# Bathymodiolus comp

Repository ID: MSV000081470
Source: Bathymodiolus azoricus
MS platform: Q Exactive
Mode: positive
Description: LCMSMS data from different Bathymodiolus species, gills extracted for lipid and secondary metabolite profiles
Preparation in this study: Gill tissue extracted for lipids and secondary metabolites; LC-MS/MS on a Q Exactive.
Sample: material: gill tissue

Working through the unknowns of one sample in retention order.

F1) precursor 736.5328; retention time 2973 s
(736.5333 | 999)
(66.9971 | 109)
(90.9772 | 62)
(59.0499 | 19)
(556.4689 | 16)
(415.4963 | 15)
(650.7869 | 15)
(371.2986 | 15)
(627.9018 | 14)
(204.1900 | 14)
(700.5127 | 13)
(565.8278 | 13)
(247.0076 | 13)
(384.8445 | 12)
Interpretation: Composition C40H75NNaO9+; not identified further. This ion alone may not settle the call.

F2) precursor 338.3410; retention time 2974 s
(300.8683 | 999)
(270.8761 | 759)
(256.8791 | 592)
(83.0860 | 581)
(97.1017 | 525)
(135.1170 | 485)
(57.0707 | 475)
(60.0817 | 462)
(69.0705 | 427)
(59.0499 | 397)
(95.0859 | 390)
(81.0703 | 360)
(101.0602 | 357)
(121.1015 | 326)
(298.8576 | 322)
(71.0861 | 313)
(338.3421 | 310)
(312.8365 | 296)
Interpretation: Composition C22H44NO+; not identified further. May be an in-source fragment.
Peak formulas, by exact mass: 57.0707 = C4H9+ | 59.0499 = C3H7O+ | 60.0817 = C3H10N+ | 69.0705 = C5H9+ | 71.0861 = C5H11+ | 81.0703 = C6H9+ | 83.0860 = C6H11+ | 95.0859 = C7H11+ | 97.1017 = C7H13+ | 121.1015 = C9H13+ | 135.1170 = C10H15+ | 338.3421 = C22H44NO+ precursor

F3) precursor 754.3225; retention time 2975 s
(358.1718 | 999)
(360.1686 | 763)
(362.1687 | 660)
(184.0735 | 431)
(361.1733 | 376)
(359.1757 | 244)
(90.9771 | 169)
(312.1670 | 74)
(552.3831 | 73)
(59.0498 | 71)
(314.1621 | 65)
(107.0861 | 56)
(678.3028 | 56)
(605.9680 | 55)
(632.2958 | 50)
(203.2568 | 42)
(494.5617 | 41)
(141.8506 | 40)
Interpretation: Small ions: 107.0861 C8H11+, 59.0498 C3H7O+.
